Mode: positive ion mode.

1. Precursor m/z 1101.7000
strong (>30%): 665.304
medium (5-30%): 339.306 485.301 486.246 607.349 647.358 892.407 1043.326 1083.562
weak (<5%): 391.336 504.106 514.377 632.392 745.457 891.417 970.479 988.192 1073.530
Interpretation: Tentatively Aureobasidin A, CCC(C)C1NC(=O)C2CCCN2C(=O)C(Cc2ccccc2)N(C)C(=O)C(Cc2ccccc2)NC(=O)C(C(C)C)N(C)C(=O)C(C(C)CC)OC(=O)C(C(C)(C)O)N(C)C(=O)C(CC(C)C)NC(=O)C(C(C)C)N(C)C1=O or a related isomer (C60H92N8O11, [M+H]+). This scan alone may not settle the call. Elutes at 47.3 min. Collision energy 35.
Structure candidates for C60H92N8O11 [M+H]+, most likely first: Aureobasidin A, CCC(C)C1NC(=O)C2CCCN2C(=O)C(Cc2ccccc2)N(C)C(=O)C(Cc2ccccc2)NC(=O)C(C(C)C)N(C)C(=O)C(C(C)CC)OC(=O)C(C(C)(C)O)N(C)C(=O)C(CC(C)C)NC(=O)C(C(C)C)N(C)C1=O: 0.52; CCC(C)C1OC(=O)C(C(C)(C)O)N(C)C(=O)C(CC(C)C)NC(=O)C(C(C)C)N(C)C(=O)C(CC(C)C)NC(=O)C2CCCN2C(=O)C(Cc2ccccc2)N(C)C(=O)C(Cc2ccccc2)NC(=O)C(C(C)C)N(C)C1=O: 0.03; something else: 0.45
Assigned peaks: 339.306 C25H39+

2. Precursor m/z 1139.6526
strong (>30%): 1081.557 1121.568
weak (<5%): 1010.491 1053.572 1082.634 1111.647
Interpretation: Ion formula probably C60H92KN8O11+. This ion alone may not settle the call. Some main peaks are unassigned, so the spectrum may be mixed. Elutes at 47.7 min. Collision energy 35.

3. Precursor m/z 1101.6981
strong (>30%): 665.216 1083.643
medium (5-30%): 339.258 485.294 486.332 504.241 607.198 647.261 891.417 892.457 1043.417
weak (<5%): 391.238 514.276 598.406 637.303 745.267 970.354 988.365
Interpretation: Tentatively Aureobasidin A, CCC(C)C1NC(=O)C2CCCN2C(=O)C(Cc2ccccc2)N(C)C(=O)C(Cc2ccccc2)NC(=O)C(C(C)C)N(C)C(=O)C(C(C)CC)OC(=O)C(C(C)(C)O)N(C)C(=O)C(CC(C)C)NC(=O)C(C(C)C)N(C)C1=O or a related isomer (C60H92N8O11, [M+H]+). This scan alone may not settle the call. Elutes at 47.5 min. Collision energy 35.
Structure candidates for C60H92N8O11 [M+H]+, most likely first: Aureobasidin A, CCC(C)C1NC(=O)C2CCCN2C(=O)C(Cc2ccccc2)N(C)C(=O)C(Cc2ccccc2)NC(=O)C(C(C)C)N(C)C(=O)C(C(C)CC)OC(=O)C(C(C)(C)O)N(C)C(=O)C(CC(C)C)NC(=O)C(C(C)C)N(C)C1=O: 0.52; CCC(C)C1OC(=O)C(C(C)(C)O)N(C)C(=O)C(CC(C)C)NC(=O)C(C(C)C)N(C)C(=O)C(CC(C)C)NC(=O)C2CCCN2C(=O)C(Cc2ccccc2)N(C)C(=O)C(Cc2ccccc2)NC(=O)C(C(C)C)N(C)C1=O: 0.09; CCC(C)C1NC(=O)C2CCCN2C(=O)C(Cc2ccccc2)N(C)C(=O)C(Cc2ccccc2)NC(=O)C(C(C)C)N(C)C(=O)C(C(C)CC)OC(=O)C(C(O)CC)N(C)C(=O)C(CC(C)C)NC(=O)C(C(C)C)N(C)C1=O: 0.05; CCC(C)C1N=C(O)C2CCCN2C(=O)C(C(O)c2ccccc2)N(C)C(=O)C(Cc2ccccc2)N=C(O)C(C(C)C)N(C)C(=O)C(C(C)CC)OC(=O)C(C(C)C)N(C)C(=O)C(CC(C)C)N=C(O)C(C(C)C)N(C)C1=O: 0.04; something else: 0.30
Assigned peaks: 339.258 C14H35N4O5+; 665.216 C31H33N6O11+

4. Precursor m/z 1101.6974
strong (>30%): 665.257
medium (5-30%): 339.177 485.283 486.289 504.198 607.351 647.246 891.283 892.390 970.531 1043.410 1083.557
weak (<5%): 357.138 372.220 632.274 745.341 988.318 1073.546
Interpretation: Tentatively Aureobasidin A, CCC(C)C1NC(=O)C2CCCN2C(=O)C(Cc2ccccc2)N(C)C(=O)C(Cc2ccccc2)NC(=O)C(C(C)C)N(C)C(=O)C(C(C)CC)OC(=O)C(C(C)(C)O)N(C)C(=O)C(CC(C)C)NC(=O)C(C(C)C)N(C)C1=O or a related isomer (C60H92N8O11, [M+H]+). Class: Peptidomimetics. This scan alone may not settle the call. Elutes at 47.4 min. Collision energy 35.
Structure candidates for C60H92N8O11 [M+H]+, most likely first: Aureobasidin A, CCC(C)C1NC(=O)C2CCCN2C(=O)C(Cc2ccccc2)N(C)C(=O)C(Cc2ccccc2)NC(=O)C(C(C)C)N(C)C(=O)C(C(C)CC)OC(=O)C(C(C)(C)O)N(C)C(=O)C(CC(C)C)NC(=O)C(C(C)C)N(C)C1=O: 0.52; CCC(C)C1OC(=O)C(C(C)(C)O)N(C)C(=O)C(CC(C)C)NC(=O)C(C(C)C)N(C)C(=O)C(CC(C)C)NC(=O)C2CCCN2C(=O)C(Cc2ccccc2)N(C)C(=O)C(Cc2ccccc2)NC(=O)C(C(C)C)N(C)C1=O: 0.10; CCC(C)C1N=C(O)C2CCCN2C(=O)C(C(O)c2ccccc2)N(C)C(=O)C(Cc2ccccc2)N=C(O)C(C(C)C)N(C)C(=O)C(C(C)CC)OC(=O)C(C(C)C)N(C)C(=O)C(CC(C)C)N=C(O)C(C(C)C)N(C)C1=O: 0.07; CCC(C)C1NC(=O)C2CCCN2C(=O)C(Cc2ccccc2)N(C)C(=O)C(Cc2ccccc2)NC(=O)C(C(C)C)N(C)C(=O)C(C(C)CC)OC(=O)C(C(O)CC)N(C)C(=O)C(CC(C)C)NC(=O)C(C(C)C)N(C)C1=O: 0.04; CCC(C)C1NC(=O)C2CCCN2C(=O)C(Cc2ccccc2)N(C)C(=O)C(Cc2ccccc2)NC(=O)C(C(C)C)N(C)C(=O)C(C(C)CC)OC(=O)C(C(C)CO)N(C)C(=O)C(CC(C)C)NC(=O)C(C(C)C)N(C)C1=O: 0.03; something else: 0.24
Assigned peaks: 665.257 C32H37N6O10+

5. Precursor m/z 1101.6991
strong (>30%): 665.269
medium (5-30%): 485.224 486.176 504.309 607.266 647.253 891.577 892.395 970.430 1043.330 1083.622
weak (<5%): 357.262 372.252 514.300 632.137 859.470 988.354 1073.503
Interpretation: Tentatively Aureobasidin A, CCC(C)C1NC(=O)C2CCCN2C(=O)C(Cc2ccccc2)N(C)C(=O)C(Cc2ccccc2)NC(=O)C(C(C)C)N(C)C(=O)C(C(C)CC)OC(=O)C(C(C)(C)O)N(C)C(=O)C(CC(C)C)NC(=O)C(C(C)C)N(C)C1=O or a related isomer (C60H92N8O11, [M+H]+). This scan alone may not settle the call. Elutes at 47.7 min. Collision energy 35.
Structure candidates for C60H92N8O11 [M+H]+, most likely first: Aureobasidin A, CCC(C)C1NC(=O)C2CCCN2C(=O)C(Cc2ccccc2)N(C)C(=O)C(Cc2ccccc2)NC(=O)C(C(C)C)N(C)C(=O)C(C(C)CC)OC(=O)C(C(C)(C)O)N(C)C(=O)C(CC(C)C)NC(=O)C(C(C)C)N(C)C1=O: 0.52; CCC(C)C1OC(=O)C(C(C)(C)O)N(C)C(=O)C(CC(C)C)NC(=O)C(C(C)C)N(C)C(=O)C(CC(C)C)NC(=O)C2CCCN2C(=O)C(Cc2ccccc2)N(C)C(=O)C(Cc2ccccc2)NC(=O)C(C(C)C)N(C)C1=O: 0.03; something else: 0.45

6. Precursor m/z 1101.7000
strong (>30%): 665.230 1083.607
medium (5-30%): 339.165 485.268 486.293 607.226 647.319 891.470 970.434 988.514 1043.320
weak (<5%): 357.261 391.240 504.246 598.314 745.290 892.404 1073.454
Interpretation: Tentatively Aureobasidin A, CCC(C)C1NC(=O)C2CCCN2C(=O)C(Cc2ccccc2)N(C)C(=O)C(Cc2ccccc2)NC(=O)C(C(C)C)N(C)C(=O)C(C(C)CC)OC(=O)C(C(C)(C)O)N(C)C(=O)C(CC(C)C)NC(=O)C(C(C)C)N(C)C1=O or a related isomer (C60H92N8O11, [M+H]+). This scan alone may not settle the call. Elutes at 47.5 min. Collision energy 35.
Structure candidates for C60H92N8O11 [M+H]+, most likely first: Aureobasidin A, CCC(C)C1NC(=O)C2CCCN2C(=O)C(Cc2ccccc2)N(C)C(=O)C(Cc2ccccc2)NC(=O)C(C(C)C)N(C)C(=O)C(C(C)CC)OC(=O)C(C(C)(C)O)N(C)C(=O)C(CC(C)C)NC(=O)C(C(C)C)N(C)C1=O: 0.52; CCC(C)C1OC(=O)C(C(C)(C)O)N(C)C(=O)C(CC(C)C)NC(=O)C(C(C)C)N(C)C(=O)C(CC(C)C)NC(=O)C2CCCN2C(=O)C(Cc2ccccc2)N(C)C(=O)C(Cc2ccccc2)NC(=O)C(C(C)C)N(C)C1=O: 0.09; CCC(C)C1NC(=O)C2CCCN2C(=O)C(Cc2ccccc2)N(C)C(=O)C(Cc2ccccc2)NC(=O)C(C(C)C)N(C)C(=O)C(C(C)CC)OC(=O)C(C(O)CC)N(C)C(=O)C(CC(C)C)NC(=O)C(C(C)C)N(C)C1=O: 0.05; CCC(C)C1N=C(O)C2CCCN2C(=O)C(C(O)c2ccccc2)N(C)C(=O)C(Cc2ccccc2)N=C(O)C(C(C)C)N(C)C(=O)C(C(C)CC)OC(=O)C(C(C)C)N(C)C(=O)C(CC(C)C)N=C(O)C(C(C)C)N(C)C1=O: 0.04; something else: 0.30
Assigned peaks: 665.230 C30H33N8O10+

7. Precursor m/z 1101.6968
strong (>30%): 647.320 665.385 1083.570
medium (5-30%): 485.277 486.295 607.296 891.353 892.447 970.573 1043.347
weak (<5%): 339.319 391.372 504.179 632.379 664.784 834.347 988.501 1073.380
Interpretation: Tentatively Aureobasidin A, CCC(C)C1NC(=O)C2CCCN2C(=O)C(Cc2ccccc2)N(C)C(=O)C(Cc2ccccc2)NC(=O)C(C(C)C)N(C)C(=O)C(C(C)CC)OC(=O)C(C(C)(C)O)N(C)C(=O)C(CC(C)C)NC(=O)C(C(C)C)N(C)C1=O or a related isomer (C60H92N8O11, [M+H]+). Class: Peptidomimetics. Elutes at 47.6 min. Collision energy 35.
Structure candidates for C60H92N8O11 [M+H]+, most likely first: Aureobasidin A, CCC(C)C1NC(=O)C2CCCN2C(=O)C(Cc2ccccc2)N(C)C(=O)C(Cc2ccccc2)NC(=O)C(C(C)C)N(C)C(=O)C(C(C)CC)OC(=O)C(C(C)(C)O)N(C)C(=O)C(CC(C)C)NC(=O)C(C(C)C)N(C)C1=O: 0.56; CCC(C)C1OC(=O)C(C(C)(C)O)N(C)C(=O)C(CC(C)C)NC(=O)C(C(C)C)N(C)C(=O)C(CC(C)C)NC(=O)C2CCCN2C(=O)C(Cc2ccccc2)N(C)C(=O)C(Cc2ccccc2)NC(=O)C(C(C)C)N(C)C1=O: 0.12; CCC(C)C1NC(=O)C2CCCN2C(=O)C(Cc2ccccc2)N(C)C(=O)C(Cc2ccccc2)NC(=O)C(C(C)C)N(C)C(=O)C(C(C)CC)OC(=O)C(C(O)CC)N(C)C(=O)C(CC(C)C)NC(=O)C(C(C)C)N(C)C1=O: 0.05; CCC(C)C1N=C(O)C2CCCN2C(=O)C(C(O)c2ccccc2)N(C)C(=O)C(Cc2ccccc2)N=C(O)C(C(C)C)N(C)C(=O)C(C(C)CC)OC(=O)C(C(C)C)N(C)C(=O)C(CC(C)C)N=C(O)C(C(C)C)N(C)C1=O: 0.04; CCC(C)C1NC(=O)C2CCCN2C(=O)C(Cc2ccccc2)N(C)C(=O)C(Cc2ccccc2)NC(=O)C(C(C)C)N(C)C(=O)C(C(C)CC)OC(=O)C(C(C)CO)N(C)C(=O)C(CC(C)C)NC(=O)C(C(C)C)N(C)C1=O: 0.04; something else: 0.19

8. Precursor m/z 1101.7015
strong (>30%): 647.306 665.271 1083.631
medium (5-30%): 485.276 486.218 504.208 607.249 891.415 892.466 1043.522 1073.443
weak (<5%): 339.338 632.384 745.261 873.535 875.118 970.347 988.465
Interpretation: Tentatively Aureobasidin A, CCC(C)C1NC(=O)C2CCCN2C(=O)C(Cc2ccccc2)N(C)C(=O)C(Cc2ccccc2)NC(=O)C(C(C)C)N(C)C(=O)C(C(C)CC)OC(=O)C(C(C)(C)O)N(C)C(=O)C(CC(C)C)NC(=O)C(C(C)C)N(C)C1=O or a related isomer (C60H92N8O11, [M+H]+). Class: Peptidomimetics. This scan alone may not settle the call. Elutes at 47.5 min. Collision energy 35.
Structure candidates for C60H92N8O11 [M+H]+, most likely first: Aureobasidin A, CCC(C)C1NC(=O)C2CCCN2C(=O)C(Cc2ccccc2)N(C)C(=O)C(Cc2ccccc2)NC(=O)C(C(C)C)N(C)C(=O)C(C(C)CC)OC(=O)C(C(C)(C)O)N(C)C(=O)C(CC(C)C)NC(=O)C(C(C)C)N(C)C1=O: 0.52; CCC(C)C1OC(=O)C(C(C)(C)O)N(C)C(=O)C(CC(C)C)NC(=O)C(C(C)C)N(C)C(=O)C(CC(C)C)NC(=O)C2CCCN2C(=O)C(Cc2ccccc2)N(C)C(=O)C(Cc2ccccc2)NC(=O)C(C(C)C)N(C)C1=O: 0.10; CCC(C)C1N=C(O)C2CCCN2C(=O)C(C(O)c2ccccc2)N(C)C(=O)C(Cc2ccccc2)N=C(O)C(C(C)C)N(C)C(=O)C(C(C)CC)OC(=O)C(C(C)C)N(C)C(=O)C(CC(C)C)N=C(O)C(C(C)C)N(C)C1=O: 0.07; CCC(C)C1NC(=O)C2CCCN2C(=O)C(Cc2ccccc2)N(C)C(=O)C(Cc2ccccc2)NC(=O)C(C(C)C)N(C)C(=O)C(C(C)CC)OC(=O)C(C(O)CC)N(C)C(=O)C(CC(C)C)NC(=O)C(C(C)C)N(C)C1=O: 0.04; CCC(C)C1NC(=O)C2CCCN2C(=O)C(Cc2ccccc2)N(C)C(=O)C(Cc2ccccc2)NC(=O)C(C(C)C)N(C)C(=O)C(C(C)CC)OC(=O)C(C(C)CO)N(C)C(=O)C(CC(C)C)NC(=O)C(C(C)C)N(C)C1=O: 0.03; something else: 0.24
Assigned peaks: 339.338 C21H43N2O+

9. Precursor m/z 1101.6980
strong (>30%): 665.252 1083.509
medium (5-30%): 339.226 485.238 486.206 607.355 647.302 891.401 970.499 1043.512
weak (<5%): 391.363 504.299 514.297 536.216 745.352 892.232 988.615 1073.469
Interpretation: Tentatively Aureobasidin A, CCC(C)C1NC(=O)C2CCCN2C(=O)C(Cc2ccccc2)N(C)C(=O)C(Cc2ccccc2)NC(=O)C(C(C)C)N(C)C(=O)C(C(C)CC)OC(=O)C(C(C)(C)O)N(C)C(=O)C(CC(C)C)NC(=O)C(C(C)C)N(C)C1=O or a related isomer (C60H92N8O11, [M+H]+). This scan alone may not settle the call. Elutes at 47.7 min. Collision energy 35.
Structure candidates for C60H92N8O11 [M+H]+, most likely first: Aureobasidin A, CCC(C)C1NC(=O)C2CCCN2C(=O)C(Cc2ccccc2)N(C)C(=O)C(Cc2ccccc2)NC(=O)C(C(C)C)N(C)C(=O)C(C(C)CC)OC(=O)C(C(C)(C)O)N(C)C(=O)C(CC(C)C)NC(=O)C(C(C)C)N(C)C1=O: 0.52; CCC(C)C1OC(=O)C(C(C)(C)O)N(C)C(=O)C(CC(C)C)NC(=O)C(C(C)C)N(C)C(=O)C(CC(C)C)NC(=O)C2CCCN2C(=O)C(Cc2ccccc2)N(C)C(=O)C(Cc2ccccc2)NC(=O)C(C(C)C)N(C)C1=O: 0.03; something else: 0.45
Assigned peaks: 665.252 C32H37N6O10+

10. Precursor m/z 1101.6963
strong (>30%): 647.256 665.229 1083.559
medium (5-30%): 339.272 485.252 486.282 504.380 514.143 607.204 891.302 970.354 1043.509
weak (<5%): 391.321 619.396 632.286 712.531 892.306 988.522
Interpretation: Tentatively Aureobasidin A, CCC(C)C1NC(=O)C2CCCN2C(=O)C(Cc2ccccc2)N(C)C(=O)C(Cc2ccccc2)NC(=O)C(C(C)C)N(C)C(=O)C(C(C)CC)OC(=O)C(C(C)(C)O)N(C)C(=O)C(CC(C)C)NC(=O)C(C(C)C)N(C)C1=O or a related isomer (C60H92N8O11, [M+H]+). Class: Peptidomimetics. This scan alone may not settle the call. Elutes at 47.7 min. Collision energy 35.
Structure candidates for C60H92N8O11 [M+H]+, most likely first: Aureobasidin A, CCC(C)C1NC(=O)C2CCCN2C(=O)C(Cc2ccccc2)N(C)C(=O)C(Cc2ccccc2)NC(=O)C(C(C)C)N(C)C(=O)C(C(C)CC)OC(=O)C(C(C)(C)O)N(C)C(=O)C(CC(C)C)NC(=O)C(C(C)C)N(C)C1=O: 0.52; CCC(C)C1OC(=O)C(C(C)(C)O)N(C)C(=O)C(CC(C)C)NC(=O)C(C(C)C)N(C)C(=O)C(CC(C)C)NC(=O)C2CCCN2C(=O)C(Cc2ccccc2)N(C)C(=O)C(Cc2ccccc2)NC(=O)C(C(C)C)N(C)C1=O: 0.10; CCC(C)C1NC(=O)C2CCCN2C(=O)C(Cc2ccccc2)N(C)C(=O)C(Cc2ccccc2)NC(=O)C(C(C)C)N(C)C(=O)C(C(C)CC)OC(=O)C(C(O)CC)N(C)C(=O)C(CC(C)C)NC(=O)C(C(C)C)N(C)C1=O: 0.04; CCC(C)C1N=C(O)C2CCCN2C(=O)C(C(O)c2ccccc2)N(C)C(=O)C(Cc2ccccc2)N=C(O)C(C(C)C)N(C)C(=O)C(C(C)CC)OC(=O)C(C(C)C)N(C)C(=O)C(CC(C)C)N=C(O)C(C(C)C)N(C)C1=O: 0.04; CCC(C)C1NC(=O)C2CCCN2C(=O)C(Cc2ccccc2)N(C)C(=O)C(Cc2ccccc2)NC(=O)C(C(C)C)N(C)C(=O)C(C(C)CC)OC(=O)C(C(C)CO)N(C)C(=O)C(CC(C)C)NC(=O)C(C(C)C)N(C)C1=O: 0.03; something else: 0.27
Assigned peaks: 607.204 C30H31N4O10+; 665.229 C30H33N8O10+

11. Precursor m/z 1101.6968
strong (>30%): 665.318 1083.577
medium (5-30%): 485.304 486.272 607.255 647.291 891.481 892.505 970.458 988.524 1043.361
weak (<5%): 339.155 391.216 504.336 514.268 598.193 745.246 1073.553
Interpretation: Tentatively Aureobasidin A, CCC(C)C1NC(=O)C2CCCN2C(=O)C(Cc2ccccc2)N(C)C(=O)C(Cc2ccccc2)NC(=O)C(C(C)C)N(C)C(=O)C(C(C)CC)OC(=O)C(C(C)(C)O)N(C)C(=O)C(CC(C)C)NC(=O)C(C(C)C)N(C)C1=O or a related isomer (C60H92N8O11, [M+H]+). Elutes at 47.3 min. Collision energy 35.
Structure candidates for C60H92N8O11 [M+H]+, most likely first: Aureobasidin A, CCC(C)C1NC(=O)C2CCCN2C(=O)C(Cc2ccccc2)N(C)C(=O)C(Cc2ccccc2)NC(=O)C(C(C)C)N(C)C(=O)C(C(C)CC)OC(=O)C(C(C)(C)O)N(C)C(=O)C(CC(C)C)NC(=O)C(C(C)C)N(C)C1=O: 0.56; something else: 0.44
Assigned peaks: 891.481 C47H67N6O11+; 892.505 C48H70N5O11+

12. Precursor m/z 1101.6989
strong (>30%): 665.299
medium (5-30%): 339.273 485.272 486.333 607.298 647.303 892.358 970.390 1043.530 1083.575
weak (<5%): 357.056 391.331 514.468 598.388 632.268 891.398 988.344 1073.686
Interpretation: Tentatively Aureobasidin A, CCC(C)C1NC(=O)C2CCCN2C(=O)C(Cc2ccccc2)N(C)C(=O)C(Cc2ccccc2)NC(=O)C(C(C)C)N(C)C(=O)C(C(C)CC)OC(=O)C(C(C)(C)O)N(C)C(=O)C(CC(C)C)NC(=O)C(C(C)C)N(C)C1=O or a related isomer (C60H92N8O11, [M+H]+). Class: Peptidomimetics. This scan alone may not settle the call. Elutes at 47.6 min. Collision energy 35.
Structure candidates for C60H92N8O11 [M+H]+, most likely first: Aureobasidin A, CCC(C)C1NC(=O)C2CCCN2C(=O)C(Cc2ccccc2)N(C)C(=O)C(Cc2ccccc2)NC(=O)C(C(C)C)N(C)C(=O)C(C(C)CC)OC(=O)C(C(C)(C)O)N(C)C(=O)C(CC(C)C)NC(=O)C(C(C)C)N(C)C1=O: 0.52; CCC(C)C1OC(=O)C(C(C)(C)O)N(C)C(=O)C(CC(C)C)NC(=O)C(C(C)C)N(C)C(=O)C(CC(C)C)NC(=O)C2CCCN2C(=O)C(Cc2ccccc2)N(C)C(=O)C(Cc2ccccc2)NC(=O)C(C(C)C)N(C)C1=O: 0.10; CCC(C)C1NC(=O)C2CCCN2C(=O)C(Cc2ccccc2)N(C)C(=O)C(Cc2ccccc2)NC(=O)C(C(C)C)N(C)C(=O)C(C(C)CC)OC(=O)C(C(O)CC)N(C)C(=O)C(CC(C)C)NC(=O)C(C(C)C)N(C)C1=O: 0.04; CCC(C)C1N=C(O)C2CCCN2C(=O)C(C(O)c2ccccc2)N(C)C(=O)C(Cc2ccccc2)N=C(O)C(C(C)C)N(C)C(=O)C(C(C)CC)OC(=O)C(C(C)C)N(C)C(=O)C(CC(C)C)N=C(O)C(C(C)C)N(C)C1=O: 0.04; CCC(C)C1NC(=O)C2CCCN2C(=O)C(Cc2ccccc2)N(C)C(=O)C(Cc2ccccc2)NC(=O)C(C(C)C)N(C)C(=O)C(C(C)CC)OC(=O)C(C(C)CO)N(C)C(=O)C(CC(C)C)NC(=O)C(C(C)C)N(C)C1=O: 0.03; something else: 0.27

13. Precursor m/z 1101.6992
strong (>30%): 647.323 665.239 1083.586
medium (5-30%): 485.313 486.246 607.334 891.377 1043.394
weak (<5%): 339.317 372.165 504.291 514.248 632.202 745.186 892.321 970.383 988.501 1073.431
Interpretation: Tentatively Aureobasidin A, CCC(C)C1NC(=O)C2CCCN2C(=O)C(Cc2ccccc2)N(C)C(=O)C(Cc2ccccc2)NC(=O)C(C(C)C)N(C)C(=O)C(C(C)CC)OC(=O)C(C(C)(C)O)N(C)C(=O)C(CC(C)C)NC(=O)C(C(C)C)N(C)C1=O or a related isomer (C60H92N8O11, [M+H]+). Class: Peptidomimetics. This scan alone may not settle the call. Elutes at 47.4 min. Collision energy 35.
Structure candidates for C60H92N8O11 [M+H]+, most likely first: Aureobasidin A, CCC(C)C1NC(=O)C2CCCN2C(=O)C(Cc2ccccc2)N(C)C(=O)C(Cc2ccccc2)NC(=O)C(C(C)C)N(C)C(=O)C(C(C)CC)OC(=O)C(C(C)(C)O)N(C)C(=O)C(CC(C)C)NC(=O)C(C(C)C)N(C)C1=O: 0.52; CCC(C)C1OC(=O)C(C(C)(C)O)N(C)C(=O)C(CC(C)C)NC(=O)C(C(C)C)N(C)C(=O)C(CC(C)C)NC(=O)C2CCCN2C(=O)C(Cc2ccccc2)N(C)C(=O)C(Cc2ccccc2)NC(=O)C(C(C)C)N(C)C1=O: 0.10; CCC(C)C1N=C(O)C2CCCN2C(=O)C(C(O)c2ccccc2)N(C)C(=O)C(Cc2ccccc2)N=C(O)C(C(C)C)N(C)C(=O)C(C(C)CC)OC(=O)C(C(C)C)N(C)C(=O)C(CC(C)C)N=C(O)C(C(C)C)N(C)C1=O: 0.07; CCC(C)C1NC(=O)C2CCCN2C(=O)C(Cc2ccccc2)N(C)C(=O)C(Cc2ccccc2)NC(=O)C(C(C)C)N(C)C(=O)C(C(C)CC)OC(=O)C(C(O)CC)N(C)C(=O)C(CC(C)C)NC(=O)C(C(C)C)N(C)C1=O: 0.04; CCC(C)C1NC(=O)C2CCCN2C(=O)C(Cc2ccccc2)N(C)C(=O)C(Cc2ccccc2)NC(=O)C(C(C)C)N(C)C(=O)C(C(C)CC)OC(=O)C(C(C)CO)N(C)C(=O)C(CC(C)C)NC(=O)C(C(C)C)N(C)C1=O: 0.03; something else: 0.24
Assigned peaks: 632.202 C31H30N5O10+

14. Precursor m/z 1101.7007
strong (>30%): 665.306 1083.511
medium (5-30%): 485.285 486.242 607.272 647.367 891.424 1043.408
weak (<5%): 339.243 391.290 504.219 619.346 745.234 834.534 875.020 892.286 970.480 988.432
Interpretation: Tentatively Aureobasidin A, CCC(C)C1NC(=O)C2CCCN2C(=O)C(Cc2ccccc2)N(C)C(=O)C(Cc2ccccc2)NC(=O)C(C(C)C)N(C)C(=O)C(C(C)CC)OC(=O)C(C(C)(C)O)N(C)C(=O)C(CC(C)C)NC(=O)C(C(C)C)N(C)C1=O or a related isomer (C60H92N8O11, [M+H]+). This scan alone may not settle the call. Elutes at 47.6 min. Collision energy 35.
Structure candidates for C60H92N8O11 [M+H]+, most likely first: Aureobasidin A, CCC(C)C1NC(=O)C2CCCN2C(=O)C(Cc2ccccc2)N(C)C(=O)C(Cc2ccccc2)NC(=O)C(C(C)C)N(C)C(=O)C(C(C)CC)OC(=O)C(C(C)(C)O)N(C)C(=O)C(CC(C)C)NC(=O)C(C(C)C)N(C)C1=O: 0.52; CCC(C)C1OC(=O)C(C(C)(C)O)N(C)C(=O)C(CC(C)C)NC(=O)C(C(C)C)N(C)C(=O)C(CC(C)C)NC(=O)C2CCCN2C(=O)C(Cc2ccccc2)N(C)C(=O)C(Cc2ccccc2)NC(=O)C(C(C)C)N(C)C1=O: 0.08; CCC(C)C1NC(=O)C2CCCN2C(=O)C(Cc2ccccc2)N(C)C(=O)C(Cc2ccccc2)NC(=O)C(C(C)C)N(C)C(=O)C(C(C)CC)OC(=O)C(C(O)CC)N(C)C(=O)C(CC(C)C)NC(=O)C(C(C)C)N(C)C1=O: 0.05; CCC(C)C1N=C(O)C2CCCN2C(=O)C(C(O)c2ccccc2)N(C)C(=O)C(Cc2ccccc2)N=C(O)C(C(C)C)N(C)C(=O)C(C(C)CC)OC(=O)C(C(C)C)N(C)C(=O)C(CC(C)C)N=C(O)C(C(C)C)N(C)C1=O: 0.04; CCC(C)C1NC(=O)C2CCCN2C(=O)C(Cc2ccccc2)N(C)C(=O)C(Cc2ccccc2)NC(=O)C(C(C)C)N(C)C(=O)C(C(C)CC)OC(=O)C(C(C)CO)N(C)C(=O)C(CC(C)C)NC(=O)C(C(C)C)N(C)C1=O: 0.03; something else: 0.28

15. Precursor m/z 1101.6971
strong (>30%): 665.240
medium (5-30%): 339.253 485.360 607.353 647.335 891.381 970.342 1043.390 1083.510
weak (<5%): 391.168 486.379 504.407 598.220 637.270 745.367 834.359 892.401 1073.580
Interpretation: Tentatively Aureobasidin A, CCC(C)C1NC(=O)C2CCCN2C(=O)C(Cc2ccccc2)N(C)C(=O)C(Cc2ccccc2)NC(=O)C(C(C)C)N(C)C(=O)C(C(C)CC)OC(=O)C(C(C)(C)O)N(C)C(=O)C(CC(C)C)NC(=O)C(C(C)C)N(C)C1=O or a related isomer (C60H92N8O11, [M+H]+). This scan alone may not settle the call. Elutes at 47.4 min. Collision energy 35.
Structure candidates for C60H92N8O11 [M+H]+, most likely first: Aureobasidin A, CCC(C)C1NC(=O)C2CCCN2C(=O)C(Cc2ccccc2)N(C)C(=O)C(Cc2ccccc2)NC(=O)C(C(C)C)N(C)C(=O)C(C(C)CC)OC(=O)C(C(C)(C)O)N(C)C(=O)C(CC(C)C)NC(=O)C(C(C)C)N(C)C1=O: 0.52; CCC(C)C1OC(=O)C(C(C)(C)O)N(C)C(=O)C(CC(C)C)NC(=O)C(C(C)C)N(C)C(=O)C(CC(C)C)NC(=O)C2CCCN2C(=O)C(Cc2ccccc2)N(C)C(=O)C(Cc2ccccc2)NC(=O)C(C(C)C)N(C)C1=O: 0.10; CCC(C)C1N=C(O)C2CCCN2C(=O)C(C(O)c2ccccc2)N(C)C(=O)C(Cc2ccccc2)N=C(O)C(C(C)C)N(C)C(=O)C(C(C)CC)OC(=O)C(C(C)C)N(C)C(=O)C(CC(C)C)N=C(O)C(C(C)C)N(C)C1=O: 0.07; CCC(C)C1NC(=O)C2CCCN2C(=O)C(Cc2ccccc2)N(C)C(=O)C(Cc2ccccc2)NC(=O)C(C(C)C)N(C)C(=O)C(C(C)CC)OC(=O)C(C(O)CC)N(C)C(=O)C(CC(C)C)NC(=O)C(C(C)C)N(C)C1=O: 0.04; CCC(C)C1NC(=O)C2CCCN2C(=O)C(Cc2ccccc2)N(C)C(=O)C(Cc2ccccc2)NC(=O)C(C(C)C)N(C)C(=O)C(C(C)CC)OC(=O)C(C(C)CO)N(C)C(=O)C(CC(C)C)NC(=O)C(C(C)C)N(C)C1=O: 0.03; something else: 0.24
Assigned peaks: 665.240 C33H37N4O11+

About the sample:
Species named by the depositors: Brassica oleracea var. capitata
MS platform: LTQ-FT (Thermo Fisher Scientific)
Sample metadata: organism: Brassica oleracea var. capitata; tissue: leaf; cultivar: Satsuki Jouou
Title: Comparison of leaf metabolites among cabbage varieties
